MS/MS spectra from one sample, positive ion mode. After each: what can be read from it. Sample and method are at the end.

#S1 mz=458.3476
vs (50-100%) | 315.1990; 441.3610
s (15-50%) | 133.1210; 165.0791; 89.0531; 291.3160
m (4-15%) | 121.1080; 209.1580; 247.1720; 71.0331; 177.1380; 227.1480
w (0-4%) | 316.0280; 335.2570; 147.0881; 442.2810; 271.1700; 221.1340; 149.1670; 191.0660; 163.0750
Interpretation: Ion formula C25H48NO6+; adduct and structure open. This scan alone may not settle the call. Much of the strong signal is not assigned to this ion. RT 148 s.

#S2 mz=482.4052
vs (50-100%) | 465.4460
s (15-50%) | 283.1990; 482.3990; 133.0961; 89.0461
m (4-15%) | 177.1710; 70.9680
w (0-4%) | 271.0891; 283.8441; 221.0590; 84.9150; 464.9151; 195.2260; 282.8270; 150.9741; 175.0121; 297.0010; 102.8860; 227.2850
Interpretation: Ion formula C25H56NO7+; adduct and structure open. This scan alone may not settle the call. Much of the strong signal is not assigned to this ion. RT 150 s.

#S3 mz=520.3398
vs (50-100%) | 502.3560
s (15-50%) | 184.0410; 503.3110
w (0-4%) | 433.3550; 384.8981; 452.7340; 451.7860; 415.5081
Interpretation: Ion formula C26H51NO7P+; adduct and structure open. This scan alone may not settle the call. Much of the strong signal is not assigned to this ion. RT 150 s.

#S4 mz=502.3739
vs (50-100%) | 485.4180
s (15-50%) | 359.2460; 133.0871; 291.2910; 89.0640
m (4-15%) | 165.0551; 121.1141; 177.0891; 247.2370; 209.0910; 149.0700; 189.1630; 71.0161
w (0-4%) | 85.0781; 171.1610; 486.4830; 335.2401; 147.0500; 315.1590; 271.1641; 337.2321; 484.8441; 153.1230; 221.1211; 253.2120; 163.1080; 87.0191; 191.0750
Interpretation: Ion formula C27H52NO7+; adduct and structure open. This scan alone may not settle the call. RT 151 s.

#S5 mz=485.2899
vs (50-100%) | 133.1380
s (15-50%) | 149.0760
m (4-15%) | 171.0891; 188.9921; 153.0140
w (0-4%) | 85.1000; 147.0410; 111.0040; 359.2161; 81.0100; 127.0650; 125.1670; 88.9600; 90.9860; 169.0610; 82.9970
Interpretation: Ion formula probably C29H41O6+. This scan alone may not settle the call. Much of the strong signal is not assigned to this ion. RT 151 s.

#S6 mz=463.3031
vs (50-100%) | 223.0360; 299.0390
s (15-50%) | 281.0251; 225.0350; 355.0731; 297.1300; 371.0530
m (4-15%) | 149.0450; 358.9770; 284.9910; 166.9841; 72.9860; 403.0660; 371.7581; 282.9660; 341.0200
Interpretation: Ion formula C25H44NaO6+; adduct and structure open. This ion alone may not settle the call. RT 156 s.

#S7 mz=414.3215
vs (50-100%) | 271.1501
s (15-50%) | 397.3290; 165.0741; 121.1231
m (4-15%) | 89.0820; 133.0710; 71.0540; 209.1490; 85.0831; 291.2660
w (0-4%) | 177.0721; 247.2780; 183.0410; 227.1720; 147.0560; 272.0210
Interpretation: Ion formula C23H44NO5+; adduct and structure open. This scan alone may not settle the call. Much of the strong signal is not assigned to this ion. RT 156 s.

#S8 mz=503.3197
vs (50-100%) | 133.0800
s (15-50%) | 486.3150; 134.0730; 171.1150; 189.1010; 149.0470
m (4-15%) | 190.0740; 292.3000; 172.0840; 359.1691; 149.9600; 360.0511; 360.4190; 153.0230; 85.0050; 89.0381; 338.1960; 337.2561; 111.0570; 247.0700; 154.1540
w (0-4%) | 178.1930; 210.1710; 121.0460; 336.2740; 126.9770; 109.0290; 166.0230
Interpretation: Ion formula C29H44NO6+; adduct and structure open. The selected precursor is its M+1 isotope peak. RT 157 s.

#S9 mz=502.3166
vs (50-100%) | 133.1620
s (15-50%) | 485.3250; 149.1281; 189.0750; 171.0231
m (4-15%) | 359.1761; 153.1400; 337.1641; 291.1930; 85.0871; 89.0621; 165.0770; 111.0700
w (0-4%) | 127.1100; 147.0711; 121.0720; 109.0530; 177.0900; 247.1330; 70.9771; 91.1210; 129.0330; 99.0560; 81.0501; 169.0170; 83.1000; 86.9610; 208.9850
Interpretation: Ion formula C29H44NO6+; adduct and structure open. This scan alone may not settle the call. Much of the strong signal is not assigned to this ion. RT 157 s.

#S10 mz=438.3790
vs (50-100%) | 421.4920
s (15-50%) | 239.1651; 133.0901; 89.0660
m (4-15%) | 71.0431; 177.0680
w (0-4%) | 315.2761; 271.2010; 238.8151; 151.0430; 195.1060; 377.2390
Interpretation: Ion formula C23H52NO6+; adduct and structure open. This scan alone may not settle the call. Much of the strong signal is not assigned to this ion. RT 162 s.

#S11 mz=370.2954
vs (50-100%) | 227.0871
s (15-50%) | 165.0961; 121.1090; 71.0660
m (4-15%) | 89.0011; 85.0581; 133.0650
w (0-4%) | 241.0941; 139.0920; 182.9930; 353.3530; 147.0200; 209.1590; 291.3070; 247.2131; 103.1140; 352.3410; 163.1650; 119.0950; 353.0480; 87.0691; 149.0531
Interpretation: Ion formula probably C21H40NO4+. This scan alone may not settle the call. Much of the strong signal is not assigned to this ion. RT 164 s.

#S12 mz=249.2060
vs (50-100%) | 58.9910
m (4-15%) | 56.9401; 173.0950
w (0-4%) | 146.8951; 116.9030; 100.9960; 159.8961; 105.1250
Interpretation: Ion formula C13H29O4+; adduct and structure open. This scan alone may not settle the call. Much of the strong signal is not assigned to this ion. RT 165 s.

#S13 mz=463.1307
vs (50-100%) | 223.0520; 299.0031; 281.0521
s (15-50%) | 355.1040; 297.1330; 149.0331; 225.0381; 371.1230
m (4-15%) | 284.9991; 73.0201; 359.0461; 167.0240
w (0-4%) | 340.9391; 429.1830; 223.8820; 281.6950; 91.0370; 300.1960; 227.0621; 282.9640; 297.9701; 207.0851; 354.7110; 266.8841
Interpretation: Ion formula probably C23H22F3N2O3S+. This scan alone may not settle the call. RT 165 s.

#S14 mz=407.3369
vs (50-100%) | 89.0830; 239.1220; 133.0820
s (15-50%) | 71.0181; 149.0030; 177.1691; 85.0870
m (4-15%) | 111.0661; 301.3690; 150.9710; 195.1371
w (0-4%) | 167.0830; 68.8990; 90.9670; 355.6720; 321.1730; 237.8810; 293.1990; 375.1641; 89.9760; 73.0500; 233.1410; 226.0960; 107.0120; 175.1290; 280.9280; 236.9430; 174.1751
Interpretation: Ion formula probably C22H47O6+. This scan alone may not settle the call. Much of the strong signal is not assigned to this ion. RT 170 s.

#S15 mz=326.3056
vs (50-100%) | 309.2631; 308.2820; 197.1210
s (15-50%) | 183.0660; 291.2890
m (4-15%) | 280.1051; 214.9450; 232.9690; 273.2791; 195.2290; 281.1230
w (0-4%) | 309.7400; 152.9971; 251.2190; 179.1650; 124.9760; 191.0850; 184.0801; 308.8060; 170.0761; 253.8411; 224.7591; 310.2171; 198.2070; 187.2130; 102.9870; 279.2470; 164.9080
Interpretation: Ion formula probably C20H40NO2+. Much of the strong signal is not assigned to this ion. RT 175 s.

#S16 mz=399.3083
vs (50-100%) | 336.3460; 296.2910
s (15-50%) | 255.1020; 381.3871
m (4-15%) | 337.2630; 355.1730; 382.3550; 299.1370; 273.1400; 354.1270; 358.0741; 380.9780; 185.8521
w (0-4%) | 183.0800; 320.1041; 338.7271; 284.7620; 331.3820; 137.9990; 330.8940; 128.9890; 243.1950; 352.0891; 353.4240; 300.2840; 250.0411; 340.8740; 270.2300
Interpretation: Ion formula C21H44NaO5+; adduct and structure open. This ion alone may not settle the call. Much of the strong signal is not assigned to this ion. RT 177 s.

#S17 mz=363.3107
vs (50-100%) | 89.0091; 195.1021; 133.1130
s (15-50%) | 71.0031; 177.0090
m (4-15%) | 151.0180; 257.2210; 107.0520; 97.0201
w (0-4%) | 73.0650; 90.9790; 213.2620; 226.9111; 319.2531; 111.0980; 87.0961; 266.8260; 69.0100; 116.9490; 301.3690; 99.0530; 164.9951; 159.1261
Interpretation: Ion formula C20H43O5+; adduct and structure open. This scan alone may not settle the call. Much of the strong signal is not assigned to this ion. RT 178 s.

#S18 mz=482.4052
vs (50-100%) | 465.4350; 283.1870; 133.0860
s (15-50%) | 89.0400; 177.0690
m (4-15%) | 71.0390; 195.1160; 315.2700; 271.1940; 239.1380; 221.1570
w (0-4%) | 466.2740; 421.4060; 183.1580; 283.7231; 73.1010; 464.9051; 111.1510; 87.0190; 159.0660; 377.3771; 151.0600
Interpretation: Ion formula C25H56NO7+; adduct and structure open. This scan alone may not settle the call. Much of the strong signal is not assigned to this ion. RT 180 s.

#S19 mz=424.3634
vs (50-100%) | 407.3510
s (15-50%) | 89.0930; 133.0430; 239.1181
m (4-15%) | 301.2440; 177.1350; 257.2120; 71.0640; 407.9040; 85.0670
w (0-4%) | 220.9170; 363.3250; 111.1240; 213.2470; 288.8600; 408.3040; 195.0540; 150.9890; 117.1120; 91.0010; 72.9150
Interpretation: Ion formula C22H50NO6+; adduct and structure open. This scan alone may not settle the call. Much of the strong signal is not assigned to this ion. RT 180 s.

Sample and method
Source: Komagataella phaffii
Instrument: Orbitrap ID-X
This injection: material: yeast cells; method: reverse phase, positive mode, MSn (MS3) on Orbitrap ID-X
Study: Komagataella phaffii lipids RP IDX
